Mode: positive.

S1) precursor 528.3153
1. 85.0645=12% [C5H9O+]
2. 95.0858=10% [C7H11+]
3. 111.0803=12% [C7H11O+]
4. 145.1010=14% [C11H13+]
5. 147.1163=13% [C11H15+]
6. 253.1947=18% [C19H25+]
7. 255.2111=10% [C19H27+]
8. 281.2256=54% [C21H29+]
9. 299.2364=100% [C21H31O+]
10. 335.2571=30% [C21H35O3+]
Interpretation: Likely formula C27H42O9 ([M+NH4]+, ion C27H46NO9+). RT = 5.6 min

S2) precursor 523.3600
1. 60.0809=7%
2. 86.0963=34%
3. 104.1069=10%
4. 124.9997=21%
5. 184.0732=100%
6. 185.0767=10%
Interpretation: The ion is C26H53NO7P+. Class: Glycerophospholipids. The selected precursor is its M+1 isotope peak. RT = 7.6 min

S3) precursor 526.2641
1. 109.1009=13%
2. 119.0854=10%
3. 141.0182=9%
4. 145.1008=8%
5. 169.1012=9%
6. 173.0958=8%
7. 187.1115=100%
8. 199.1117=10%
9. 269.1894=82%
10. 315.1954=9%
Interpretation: Ranked ion formulas (unconfirmed): C26H40NO10+ 0.88. Top candidate: [M+NH4]+ of C26H36O10. Under C26H40NO10+: assigned ions: 315.1954 C20H27O3+, 269.1894 C19H25O+, 199.1117 C14H15O+, 187.1115 C13H15O+, 173.0958 C12H13O+, 169.1012 C13H13+, 145.1008 C11H13+, 141.0182 C6H5O4+, 119.0854 C9H11+, 109.1009 C8H13+. RT = 5.1 min

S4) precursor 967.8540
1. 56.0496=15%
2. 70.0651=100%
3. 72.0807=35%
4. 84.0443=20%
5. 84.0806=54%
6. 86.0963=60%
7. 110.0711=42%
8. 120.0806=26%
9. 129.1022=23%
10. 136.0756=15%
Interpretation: By mass alone: 136.0756 C8H10NO+, 129.1022 C6H13N2O+, 120.0806 C8H10N+, 110.0711 C5H8N3+, 86.0963 C5H12N+, 84.0806 C5H10N+, 84.0443 C4H6NO+, 72.0807 C4H10N+, 70.0651 C4H8N+, 56.0496 C3H6N+. Commonly read as 136.0756 (tyrosine immonium), 120.0806 (phenylalanine immonium), 110.0711 (histidine immonium), though other structures fit. RT = 5.2 min

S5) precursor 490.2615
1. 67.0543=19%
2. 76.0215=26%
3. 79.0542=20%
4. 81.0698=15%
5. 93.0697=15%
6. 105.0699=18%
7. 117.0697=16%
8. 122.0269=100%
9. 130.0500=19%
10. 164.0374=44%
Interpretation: Ranked ion formulas (unconfirmed): C27H40NO5S+ 0.78. Under C27H40NO5S+: peaks explained: 164.0374 C5H10NO3S+, 130.0500 C5H8NO3+, 122.0269 C3H8NO2S+, 117.0697 C9H9+, 105.0699 C8H9+, 93.0697 C7H9+, 81.0698 C6H9+, 79.0542 C6H7+, 76.0215 C2H6NS+, 67.0543 C5H7+. RT = 7.5 min

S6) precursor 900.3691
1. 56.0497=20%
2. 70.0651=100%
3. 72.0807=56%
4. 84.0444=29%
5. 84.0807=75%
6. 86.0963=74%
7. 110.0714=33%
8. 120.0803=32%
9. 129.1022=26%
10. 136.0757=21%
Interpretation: By mass alone: 136.0757 C8H10NO+, 129.1022 C6H13N2O+, 120.0803 C8H10N+, 110.0714 C5H8N3+, 86.0963 C5H12N+, 84.0807 C5H10N+, 84.0444 C4H6NO+, 72.0807 C4H10N+, 70.0651 C4H8N+, 56.0497 C3H6N+. Commonly read as 136.0757 (tyrosine immonium), 120.0803 (phenylalanine immonium), 110.0714 (histidine immonium), though other structures fit. RT = 5.2 min

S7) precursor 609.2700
1. 91.0636=7%
2. 277.2170=6%
3. 459.2204=8% [C32H29NO2+•]
4. 461.1979=7%
5. 475.2135=9% [C30H27N4O2+]
6. 515.2431=7%
7. 531.2401=12%
8. 559.2345=8% [C34H31N4O4+ (loss of CH6O2)]
9. 591.2575=23% [C35H35N4O5+ (loss of H2O)]
10. 609.2708=100% [C35H37N4O6+ (precursor)]
Interpretation: Ion formula probably C35H37N4O6+. Class: Tetrapyrroles and derivatives. RT = 8.6 min

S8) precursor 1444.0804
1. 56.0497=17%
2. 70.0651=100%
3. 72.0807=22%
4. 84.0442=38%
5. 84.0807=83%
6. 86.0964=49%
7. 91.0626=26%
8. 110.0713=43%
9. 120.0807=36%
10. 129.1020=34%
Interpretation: By mass alone: 129.1020 C6H13N2O+, 120.0807 C8H10N+, 110.0713 C5H8N3+, 86.0964 C5H12N+, 84.0807 C5H10N+, 84.0442 C4H6NO+, 72.0807 C4H10N+, 70.0651 C4H8N+, 56.0497 C3H6N+. Commonly read as 120.0807 (phenylalanine immonium), 110.0713 (histidine immonium), 86.0964 (leucine or isoleucine immonium), though other structures fit. RT = 5.1 min

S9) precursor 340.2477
1. 60.0810=13% [C3H10N+]
2. 67.0543=6% [C5H7+]
3. 81.0698=7% [C6H9+]
4. 85.0283=100% [C4H5O2+]
5. 95.0855=10% [C7H11+]
6. 161.1327=5% [C12H17+]
7. 340.2477=53% [C19H34NO4+ (precursor)]
Interpretation: Probably CAR 12:2, C19H33NO4, as [M+H]+. RT = 5.6 min

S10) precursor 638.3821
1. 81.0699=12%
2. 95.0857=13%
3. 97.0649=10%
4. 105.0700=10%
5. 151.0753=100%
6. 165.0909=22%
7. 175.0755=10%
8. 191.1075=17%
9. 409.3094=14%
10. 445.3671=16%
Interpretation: By mass alone: 105.0700 C8H9+, 97.0649 C6H9O+, 95.0857 C7H11+, 81.0699 C6H9+. RT = 6.8 min

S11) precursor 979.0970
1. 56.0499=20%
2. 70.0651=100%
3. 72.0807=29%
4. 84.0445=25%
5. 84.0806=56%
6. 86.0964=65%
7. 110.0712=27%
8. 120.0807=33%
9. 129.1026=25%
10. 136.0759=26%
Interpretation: By mass alone: 136.0759 C8H10NO+, 129.1026 C6H13N2O+, 120.0807 C8H10N+, 110.0712 C5H8N3+, 86.0964 C5H12N+, 84.0806 C5H10N+, 84.0445 C4H6NO+, 72.0807 C4H10N+, 70.0651 C4H8N+, 56.0499 C3H6N+. Commonly read as 136.0759 (tyrosine immonium), 120.0807 (phenylalanine immonium), 110.0712 (histidine immonium), though other structures fit. RT = 5.1 min

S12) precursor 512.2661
1. 81.0699=28% [C6H9+]
2. 93.0698=22% [C7H9+]
3. 95.0855=20% [C7H11+]
4. 105.0700=19% [C8H9+]
5. 107.0852=20% [C8H11+]
6. 126.0219=100% [C2H8NO3S+]
7. 133.1012=14% [C10H13+]
8. 387.2521=82% [C24H35O4+]
9. 494.2569=13% [C26H40NO6S+ (loss of H2O)]
10. 512.2676=48% [C26H42NO7S+ (precursor)]
Interpretation: Likely formula C26H41NO7S ([M+H]+, ion C26H42NO7S+). RT = 5.4 min

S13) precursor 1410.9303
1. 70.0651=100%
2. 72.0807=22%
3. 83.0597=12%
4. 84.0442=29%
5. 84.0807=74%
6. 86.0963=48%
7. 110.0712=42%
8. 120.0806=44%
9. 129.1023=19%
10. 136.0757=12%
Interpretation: By mass alone: 136.0757 C8H10NO+, 129.1023 C6H13N2O+, 120.0806 C8H10N+, 110.0712 C5H8N3+, 86.0963 C5H12N+, 84.0807 C5H10N+, 84.0442 C4H6NO+, 83.0597 C4H7N2+, 72.0807 C4H10N+, 70.0651 C4H8N+. Commonly read as 120.0806 (phenylalanine immonium), 110.0712 (histidine immonium), 86.0963 (leucine or isoleucine immonium), though other structures fit. RT = 5.0 min

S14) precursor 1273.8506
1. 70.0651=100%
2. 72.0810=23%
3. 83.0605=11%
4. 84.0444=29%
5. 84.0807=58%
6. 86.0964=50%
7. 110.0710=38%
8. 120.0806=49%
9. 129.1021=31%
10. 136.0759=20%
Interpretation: By mass alone: 136.0759 C8H10NO+, 129.1021 C6H13N2O+, 120.0806 C8H10N+, 110.0710 C5H8N3+, 86.0964 C5H12N+, 84.0807 C5H10N+, 84.0444 C4H6NO+, 83.0605 C4H7N2+, 72.0810 C4H10N+, 70.0651 C4H8N+. Commonly read as 136.0759 (tyrosine immonium), 120.0806 (phenylalanine immonium), 110.0710 (histidine immonium), though other structures fit. RT = 5.0 min

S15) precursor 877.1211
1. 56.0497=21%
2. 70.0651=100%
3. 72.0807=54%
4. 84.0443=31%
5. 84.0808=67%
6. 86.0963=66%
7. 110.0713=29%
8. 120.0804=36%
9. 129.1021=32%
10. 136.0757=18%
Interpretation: By mass alone: 136.0757 C8H10NO+, 129.1021 C6H13N2O+, 120.0804 C8H10N+, 110.0713 C5H8N3+, 86.0963 C5H12N+, 84.0808 C5H10N+, 84.0443 C4H6NO+, 72.0807 C4H10N+, 70.0651 C4H8N+, 56.0497 C3H6N+. Commonly read as 136.0757 (tyrosine immonium), 120.0804 (phenylalanine immonium), 110.0713 (histidine immonium), though other structures fit. RT = 5.2 min

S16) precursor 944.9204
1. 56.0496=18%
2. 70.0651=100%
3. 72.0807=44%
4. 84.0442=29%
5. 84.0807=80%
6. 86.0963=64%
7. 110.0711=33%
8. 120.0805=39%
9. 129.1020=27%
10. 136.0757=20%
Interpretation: By mass alone: 136.0757 C8H10NO+, 129.1020 C6H13N2O+, 120.0805 C8H10N+, 110.0711 C5H8N3+, 86.0963 C5H12N+, 84.0807 C5H10N+, 84.0442 C4H6NO+, 72.0807 C4H10N+, 70.0651 C4H8N+, 56.0496 C3H6N+. Commonly read as 136.0757 (tyrosine immonium), 120.0805 (phenylalanine immonium), 110.0711 (histidine immonium), though other structures fit. RT = 5.3 min

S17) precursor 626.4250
1. 83.0853=5% [C6H11+]
2. 86.0962=9%
3. 91.0633=7%
4. 102.0913=6%
5. 151.0752=100% [C9H11O2+]
6. 175.0757=10% [C11H11O2+]
7. 184.0736=11% [C9H12O4+•]
8. 191.1059=18% [C12H15O2+]
9. 217.0853=6% [C13H13O3+]
10. 415.3564=9% [C28H47O2+]
Interpretation: Likely formula C34H56O9 ([M+NH4]+, ion C34H60NO9+). RT = 8.1 min

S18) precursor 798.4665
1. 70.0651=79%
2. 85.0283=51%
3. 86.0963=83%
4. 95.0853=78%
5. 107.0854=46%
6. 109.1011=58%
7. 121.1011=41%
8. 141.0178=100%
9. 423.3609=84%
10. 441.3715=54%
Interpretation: By mass alone: 121.1011 C9H13+, 109.1011 C8H13+, 107.0854 C8H11+, 95.0853 C7H11+, 86.0963 C5H12N+, 85.0283 C4H5O2+, 70.0651 C4H8N+. Commonly read as 86.0963 (leucine or isoleucine immonium), 70.0651 (proline immonium), though other structures fit. RT = 6.1 min

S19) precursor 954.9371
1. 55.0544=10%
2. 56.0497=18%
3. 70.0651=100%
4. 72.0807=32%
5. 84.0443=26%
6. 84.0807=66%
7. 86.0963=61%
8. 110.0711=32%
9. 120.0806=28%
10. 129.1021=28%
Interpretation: By mass alone: 129.1021 C6H13N2O+, 120.0806 C8H10N+, 110.0711 C5H8N3+, 86.0963 C5H12N+, 84.0807 C5H10N+, 84.0443 C4H6NO+, 72.0807 C4H10N+, 70.0651 C4H8N+, 56.0497 C3H6N+, 55.0544 C4H7+. Commonly read as 120.0806 (phenylalanine immonium), 110.0711 (histidine immonium), 86.0963 (leucine or isoleucine immonium), though other structures fit. RT = 5.2 min

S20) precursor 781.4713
1. 83.0491=48% [C5H7O+]
2. 85.0283=100% [C4H5O2+]
3. 95.0854=66% [C7H11+]
4. 107.0852=52% [C8H11+]
5. 109.1012=52% [C8H13+]
6. 111.0439=47% [C6H7O2+]
7. 121.1010=55% [C9H13+]
8. 141.0183=78% [C6H5O4+]
9. 423.3609=90% [C30H47O+]
10. 441.3710=91% [C30H49O2+]
Interpretation: Likely formula C42H68O13 ([M+H]+, ion C42H69O13+). RT = 6.0 min

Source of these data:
Sample origin: Mus musculus
Mass spectrometer: Q Exactive
Study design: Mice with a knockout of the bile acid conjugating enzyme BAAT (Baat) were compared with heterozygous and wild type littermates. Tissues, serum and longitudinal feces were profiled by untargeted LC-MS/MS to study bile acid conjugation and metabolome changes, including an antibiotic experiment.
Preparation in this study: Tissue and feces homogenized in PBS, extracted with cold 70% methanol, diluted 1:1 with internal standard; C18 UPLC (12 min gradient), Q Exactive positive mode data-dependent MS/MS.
Extract: 70% methanol
Material: cecum
Study: BAAT knockout mouse metabolome
Tags: Mouse, bile acid, BAAT
Accession: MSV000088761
